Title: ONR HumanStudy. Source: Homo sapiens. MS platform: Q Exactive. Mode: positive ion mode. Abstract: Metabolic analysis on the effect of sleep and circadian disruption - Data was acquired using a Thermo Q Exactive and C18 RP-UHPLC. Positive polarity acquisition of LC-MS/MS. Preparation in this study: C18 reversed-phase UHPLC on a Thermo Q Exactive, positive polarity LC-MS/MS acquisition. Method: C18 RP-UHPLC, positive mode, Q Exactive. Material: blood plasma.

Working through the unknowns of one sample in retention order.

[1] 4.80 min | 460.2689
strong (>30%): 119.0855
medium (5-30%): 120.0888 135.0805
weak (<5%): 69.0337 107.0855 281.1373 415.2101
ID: Likely formula C26H34O6 ([M+NH4]+, ion C26H38NO6+). This scan alone may not settle the call. Estimated probability 0.73.
Annotated peaks: m/z 107.0855 C8H11+; m/z 119.0855 C9H11+; m/z 135.0805 C9H11O+

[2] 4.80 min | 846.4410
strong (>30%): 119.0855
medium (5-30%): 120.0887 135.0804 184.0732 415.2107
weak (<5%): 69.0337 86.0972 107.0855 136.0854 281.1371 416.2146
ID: Tentative composition C48H64NO12+. This ion alone may not settle the call. Estimated probability 0.70.
Annotated peaks: m/z 107.0855 C8H11+; m/z 119.0855 C9H11+; m/z 135.0804 C9H11O+; m/z 281.1371 C15H21O5+; m/z 415.2107 C24H31O6+

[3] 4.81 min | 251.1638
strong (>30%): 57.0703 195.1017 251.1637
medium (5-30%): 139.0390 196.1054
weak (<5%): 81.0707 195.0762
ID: [M+H]+ of C15H22O3, probably 3,5-Di-Tert-Butyl-4-Hydroxybenzoic Acid, CC(C)(C)c1cc(C(=O)O)cc(C(C)(C)C)c1O. Likely class: Benzene and substituted derivatives. Estimated probability 0.71.
Annotated peaks: m/z 57.0703 C4H9+ (*C(C)(C)C); m/z 139.0390 C7H7O3+ (C8H16 lost); m/z 195.1017 C11H15O3+ (*c1cc(C(=O)O)cc(C(C)(C)C)c1O); m/z 251.1637 C15H23O3+ (precursor)
Candidates for C15H22O3 [M+H]+, with the chance of each: 3,5-Di-Tert-Butyl-4-Hydroxybenzoic Acid, CC(C)(C)c1cc(C(=O)O)cc(C(C)(C)C)c1O (0.71); none of these (0.29)

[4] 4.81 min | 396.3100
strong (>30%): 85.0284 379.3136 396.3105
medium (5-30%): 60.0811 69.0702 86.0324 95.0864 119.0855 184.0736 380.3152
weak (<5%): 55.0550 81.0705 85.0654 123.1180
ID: Likely the lipid CAR 16:2 (C23H42NO4, [M]+). Estimated probability 0.77.
Annotated peaks: m/z 55.0550 C4H7+; m/z 60.0811 C3H10N+; m/z 69.0702 C5H9+; m/z 81.0705 C6H9+; m/z 85.0284 C4H5O2+; m/z 85.0654 C5H9O+; m/z 95.0864 C7H11+; m/z 119.0855 C9H11+; m/z 396.3105 C23H42NO4+ (precursor)

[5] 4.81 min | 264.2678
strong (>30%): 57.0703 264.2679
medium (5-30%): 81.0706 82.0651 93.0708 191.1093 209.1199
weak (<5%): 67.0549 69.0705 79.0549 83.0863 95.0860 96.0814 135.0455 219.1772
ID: The ion is C18H34N+. This scan alone may not settle the call. Estimated probability 0.92.
Annotated peaks: m/z 57.0703 C4H9+; m/z 67.0549 C5H7+ (C13H27N lost); m/z 81.0706 C6H9+ (C12H25N lost); m/z 82.0651 C5H8N+ (C13H26 lost); m/z 93.0708 C7H9+ (C11H25N lost); m/z 95.0860 C7H11+ (C11H23N lost); m/z 96.0814 C6H10N+ (C12H24 lost); m/z 264.2679 C18H34N+ (precursor)

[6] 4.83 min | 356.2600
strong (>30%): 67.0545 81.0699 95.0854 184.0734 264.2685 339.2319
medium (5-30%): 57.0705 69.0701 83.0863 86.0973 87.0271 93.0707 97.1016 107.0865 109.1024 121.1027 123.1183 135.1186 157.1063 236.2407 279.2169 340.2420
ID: Fragments with one fitting formula: 97.1016 C7H13+, 95.0854 C7H11+, 93.0707 C7H9+, 83.0863 C6H11+, 81.0699 C6H9+, 69.0701 C5H9+, 67.0545 C5H7+, 57.0705 C4H9+. No confident formula. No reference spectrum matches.

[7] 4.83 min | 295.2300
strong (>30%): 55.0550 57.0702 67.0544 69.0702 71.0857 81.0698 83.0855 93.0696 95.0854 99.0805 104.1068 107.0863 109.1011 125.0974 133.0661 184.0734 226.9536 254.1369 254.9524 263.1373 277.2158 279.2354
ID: Fragments with one fitting formula: 95.0854 C7H11+, 93.0696 C7H9+, 83.0855 C6H11+, 81.0698 C6H9+, 71.0857 C5H11+, 69.0702 C5H9+, 67.0544 C5H7+, 57.0702 C4H9+, 55.0550 C4H7+. No confident formula. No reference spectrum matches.

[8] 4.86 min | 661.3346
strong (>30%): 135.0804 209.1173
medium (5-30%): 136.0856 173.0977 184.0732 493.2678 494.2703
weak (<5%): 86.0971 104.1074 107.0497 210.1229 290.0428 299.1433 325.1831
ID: [M+H]+ of C39H48O9; best candidate, uncertain: CC(C)(c1ccc(OCC(O)CO)cc1)c1ccc(OCC(O)COc2ccc(C(C)(C)c3ccc(OCC(O)CO)cc3)cc2)cc1. Likely class: Benzene and substituted derivatives. Estimated probability 0.63.
Annotated peaks: m/z 107.0497 C7H7O+; m/z 135.0804 C9H11O+; m/z 184.0732 C9H12O4+•; m/z 209.1173 C12H17O3+; m/z 299.1433 C22H19O+
Candidates for C39H48O9 [M+H]+, with the chance of each: CC(C)(c1ccc(OCC(O)CO)cc1)c1ccc(OCC(O)COc2ccc(C(C)(C)c3ccc(OCC(O)CO)cc3)cc2)cc1 (0.63); COC(O)COc1ccc(C(C)(C)c2ccc(OCC(O)COc3ccc(C(C)(C)c4ccc(OCC(O)OC)cc4)cc3)cc2)cc1 (0.11); none of these (0.26)

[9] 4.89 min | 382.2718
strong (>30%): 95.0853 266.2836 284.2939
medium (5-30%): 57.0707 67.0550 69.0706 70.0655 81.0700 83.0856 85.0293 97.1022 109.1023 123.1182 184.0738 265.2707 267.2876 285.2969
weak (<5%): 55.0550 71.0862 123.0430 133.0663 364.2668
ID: Likely the lipid SPBP 18:0;O2 (C18H40NO5P, [M+H]+). Estimated probability 0.90.
Annotated peaks: m/z 55.0550 C4H7+; m/z 57.0707 C4H9+; m/z 67.0550 C5H7+; m/z 69.0706 C5H9+; m/z 70.0655 C4H8N+; m/z 71.0862 C5H11+; m/z 81.0700 C6H9+; m/z 83.0856 C6H11+; m/z 85.0293 C4H5O2+; m/z 95.0853 C7H11+; m/z 184.0738 C5H15NO4P+ (C13H26O lost); m/z 284.2939 C18H38NO+ (H3PO4 lost)

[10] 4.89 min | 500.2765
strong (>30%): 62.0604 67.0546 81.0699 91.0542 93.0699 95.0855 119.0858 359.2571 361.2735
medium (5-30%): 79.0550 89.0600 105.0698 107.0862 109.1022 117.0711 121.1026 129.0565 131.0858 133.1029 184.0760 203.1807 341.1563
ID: Tentative composition C25H43NO7P+. Estimated probability 0.65.
Annotated peaks: m/z 62.0604 C2H8NO+; m/z 67.0546 C5H7+; m/z 79.0550 C6H7+; m/z 81.0699 C6H9+; m/z 91.0542 C7H7+; m/z 93.0699 C7H9+; m/z 95.0855 C7H11+; m/z 105.0698 C8H9+; m/z 107.0862 C8H11+; m/z 109.1022 C8H13+; m/z 119.0858 C9H11+; m/z 129.0565 C9H7N+•; m/z 131.0858 C10H11+; m/z 184.0760 C12H10NO+; m/z 359.2571 C23H35O3+ (C2H8NO4P lost); m/z 361.2735 C23H37O3+ (C2H6NO4P lost)

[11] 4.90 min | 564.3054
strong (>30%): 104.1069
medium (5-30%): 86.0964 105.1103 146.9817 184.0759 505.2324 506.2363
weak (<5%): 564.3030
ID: Tentatively the lipid LPC 20:5 (C28H48NO7P, [M+Na]+). Estimated probability 0.50.
Annotated peaks: m/z 86.0964 C5H12N+; m/z 104.1069 C5H14NO+; m/z 146.9817 C2H5NaO4P+; m/z 184.0759 C12H10NO+; m/z 505.2324 C25H39NaO7P+ (C3H9N lost); m/z 564.3030 C28H48NNaO7P+ (precursor)

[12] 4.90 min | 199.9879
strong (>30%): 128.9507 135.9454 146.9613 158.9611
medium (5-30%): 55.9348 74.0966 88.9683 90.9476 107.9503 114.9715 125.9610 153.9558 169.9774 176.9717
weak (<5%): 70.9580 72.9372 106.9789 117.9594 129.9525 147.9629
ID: Reads as inorganic or metal-containing ion. Estimated probability 0.80.

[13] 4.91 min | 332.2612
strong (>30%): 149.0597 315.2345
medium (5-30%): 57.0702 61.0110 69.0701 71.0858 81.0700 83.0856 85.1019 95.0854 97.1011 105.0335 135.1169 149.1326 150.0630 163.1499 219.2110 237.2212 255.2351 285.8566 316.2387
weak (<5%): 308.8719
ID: Neutral losses: NH3 to 315.2345. Fragments with one fitting formula: 97.1011 C7H13+, 95.0854 C7H11+, 85.1019 C6H13+, 83.0856 C6H11+, 81.0700 C6H9+, 71.0858 C5H11+, 69.0701 C5H9+, 57.0702 C4H9+. Formula candidates: C18H38NO2S+ (84% of fragment height). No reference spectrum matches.

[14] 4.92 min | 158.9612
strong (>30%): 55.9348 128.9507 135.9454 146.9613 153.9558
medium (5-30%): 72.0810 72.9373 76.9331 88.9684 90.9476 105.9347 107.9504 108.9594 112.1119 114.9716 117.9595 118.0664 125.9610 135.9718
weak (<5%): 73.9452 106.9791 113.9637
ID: Reads as inorganic or metal-containing ion. Estimated probability 0.80.

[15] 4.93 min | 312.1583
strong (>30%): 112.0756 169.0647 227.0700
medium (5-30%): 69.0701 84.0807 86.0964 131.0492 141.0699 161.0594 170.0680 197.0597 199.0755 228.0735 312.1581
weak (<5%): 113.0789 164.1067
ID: [M+H]+ of C19H21NO3, probably Piperettine, O=C(C=CC=CC=Cc1ccc2c(c1)OCO2)N1CCCCC1. Likely class: Benzodioxoles. Estimated probability 0.72.
Annotated peaks: m/z 69.0701 C5H9+; m/z 84.0807 C5H10N+ tetrahydropyridinium (piperidine type); m/z 86.0964 C5H12N+ (*N1CCCCC1); m/z 112.0756 C6H10NO+ (*C(=O)N1CCCCC1); m/z 131.0492 C9H7O+ (C10H15NO2 lost); m/z 141.0699 C11H9+ (C8H13NO3 lost); m/z 161.0594 C10H9O2+ (C9H13NO lost); m/z 164.1067 C10H14NO+ (*C=CC=CC(=O)N1CCCCC1); m/z 169.0647 C12H9O+ (C7H13NO2 lost); m/z 197.0597 C13H9O2+ (C6H13NO lost); m/z 199.0755 C13H11O2+ (*C=CC=CC=Cc1ccc2c(c1)OCO2); m/z 227.0700 C14H11O3+ (*C(=O)C=CC=CC=Cc1ccc2c(c1)OCO2); m/z 312.1581 C19H22NO3+ (precursor)
Candidates for C19H21NO3 [M+H]+, with the chance of each: Piperettine, O=C(C=CC=CC=Cc1ccc2c(c1)OCO2)N1CCCCC1 (0.72); none of these (0.28)

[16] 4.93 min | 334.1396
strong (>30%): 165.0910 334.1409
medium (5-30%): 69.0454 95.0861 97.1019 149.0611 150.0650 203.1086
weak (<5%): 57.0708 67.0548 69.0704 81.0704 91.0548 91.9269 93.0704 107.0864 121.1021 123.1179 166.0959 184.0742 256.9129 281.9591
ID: [M+Na]+ of C19H21NO3; best candidate, uncertain: Piperettine, O=C(C=CC=CC=Cc1ccc2c(c1)OCO2)N1CCCCC1. Likely class: Benzodioxoles. This ion alone may not settle the call. Estimated probability 0.63.
Annotated peaks: m/z 57.0708 C4H9+; m/z 67.0548 C5H7+; m/z 69.0704 C5H9+; m/z 81.0704 C6H9+; m/z 91.0548 C7H7+; m/z 93.0704 C7H9+; m/z 95.0861 C7H11+; m/z 97.1019 C7H13+; m/z 107.0864 C8H11+; m/z 121.1021 C9H13+; m/z 165.0910 C10H13O2+ (C9H8NNaO lost); m/z 184.0742 C10H11NNaO+ (C9H10O2 lost); m/z 334.1409 C19H21NNaO3+ (precursor)

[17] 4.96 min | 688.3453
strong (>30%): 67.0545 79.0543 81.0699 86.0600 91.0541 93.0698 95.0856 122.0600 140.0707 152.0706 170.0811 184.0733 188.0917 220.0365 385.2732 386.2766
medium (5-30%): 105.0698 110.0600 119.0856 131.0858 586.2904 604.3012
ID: [M+H]+ of C33H54NO12P; a weak lead is CCC=CCC=CCC=CCC=CCC=CCC=CCCC(=O)OC(CO)COP(=O)(O)OCCNCC1(O)OCC(O)C(O)C1O or something close to it. This scan alone may not settle the call. Estimated probability 0.50.
Annotated peaks: m/z 67.0545 C5H7+; m/z 79.0543 C6H7+; m/z 81.0699 C6H9+; m/z 86.0600 C4H8NO+; m/z 91.0541 C7H7+; m/z 93.0698 C7H9+; m/z 95.0856 C7H11+; m/z 105.0698 C8H9+; m/z 110.0600 C6H8NO+; m/z 119.0856 C9H11+; m/z 122.0600 C7H8NO+; m/z 131.0858 C10H11+; m/z 140.0707 C7H10NO2+; m/z 152.0706 C8H10NO2+; m/z 170.0811 C8H12NO3+; m/z 184.0733 C5H15NO4P+; m/z 188.0917 C8H14NO4+; m/z 220.0365 C7H11NO5P+; m/z 604.3012 C32H47NO8P+ (CH8O4 lost)
Candidates for C33H54NO12P [M+H]+, with the chance of each: CCC=CCC=CCC=CCC=CCC=CCC=CCCC(=O)OCC(O)COP(=O)(O)OCCNCC1(O)OCC(O)C(O)C1O (0.26); CCC=CCC=CCC=CCC=CCC=CCC=CCCC(=O)OC(CO)COP(=O)(O)OCCNCC1(O)OCC(O)C(O)C1O (0.21); none of these (0.53)

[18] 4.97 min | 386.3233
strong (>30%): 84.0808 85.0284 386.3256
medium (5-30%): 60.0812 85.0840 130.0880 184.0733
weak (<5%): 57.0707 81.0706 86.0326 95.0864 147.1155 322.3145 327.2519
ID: Fragments with one fitting formula: 85.0284 C4H5O2+, 84.0808 C5H10N+, 60.0812 C3H10N+. Possible markers: 85.0284 (the acylcarnitine marker), 84.0808 (lysine or pipecolate immonium). No confident formula. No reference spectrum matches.

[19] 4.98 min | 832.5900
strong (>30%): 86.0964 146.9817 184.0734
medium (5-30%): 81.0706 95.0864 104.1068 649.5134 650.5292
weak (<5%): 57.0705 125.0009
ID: Likely formula C48H82NO8P ([M+H]+, ion C48H83NO8P+). Likely class: Glycerophospholipids. This scan alone may not settle the call. Estimated probability 0.89.
Annotated peaks: m/z 57.0705 C4H9+; m/z 81.0706 C6H9+; m/z 86.0964 C5H12N+; m/z 95.0864 C7H11+; m/z 104.1068 C5H14NO+; m/z 184.0734 C5H15NO4P+

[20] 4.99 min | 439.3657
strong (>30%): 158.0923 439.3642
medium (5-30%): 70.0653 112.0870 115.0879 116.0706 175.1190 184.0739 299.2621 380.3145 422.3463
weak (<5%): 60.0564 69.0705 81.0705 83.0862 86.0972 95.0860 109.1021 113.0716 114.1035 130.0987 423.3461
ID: Tentatively the lipid FA 18:1 amide of arginine (C24H46N4O3, [M+H]+). Estimated probability 0.51.
Annotated peaks: m/z 69.0705 C5H9+; m/z 70.0653 C4H8N+; m/z 81.0705 C6H9+; m/z 83.0862 C6H11+; m/z 86.0972 C5H12N+; m/z 95.0860 C7H11+; m/z 109.1021 C8H13+; m/z 112.0870 C5H10N3+; m/z 113.0716 C5H9N2O+; m/z 114.1035 C5H12N3+; m/z 116.0706 C5H10NO2+; m/z 158.0923 C6H12N3O2+; m/z 175.1190 C6H15N4O2+; m/z 299.2621 C21H33N+•; m/z 439.3642 C24H47N4O3+ (precursor)

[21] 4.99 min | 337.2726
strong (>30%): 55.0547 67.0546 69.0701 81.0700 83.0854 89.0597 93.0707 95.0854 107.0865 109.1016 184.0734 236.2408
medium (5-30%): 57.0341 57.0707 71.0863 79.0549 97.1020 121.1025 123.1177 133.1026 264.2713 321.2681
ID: Fragments with one fitting formula: 109.1016 C8H13+, 97.1020 C7H13+, 95.0854 C7H11+, 93.0707 C7H9+, 89.0597 C4H9O2+, 83.0854 C6H11+, 81.0700 C6H9+, 79.0549 C6H7+, 71.0863 C5H11+, 69.0701 C5H9+, 67.0546 C5H7+, 57.0707 C4H9+, 57.0341 C3H5O+, 55.0547 C4H7+. Possible markers: 89.0597 (polyethylene glycol unit). No confident formula. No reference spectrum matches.

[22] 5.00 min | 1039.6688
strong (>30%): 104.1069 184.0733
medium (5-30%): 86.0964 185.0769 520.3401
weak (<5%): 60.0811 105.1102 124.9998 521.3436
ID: Tentative composition C52H101N2O14P2+. Likely class: Glycerophospholipids. Estimated probability 0.84.
Annotated peaks: m/z 60.0811 C3H10N+; m/z 86.0964 C5H12N+; m/z 104.1069 C5H14NO+; m/z 124.9998 C2H6O4P+; m/z 184.0733 C5H15NO4P+
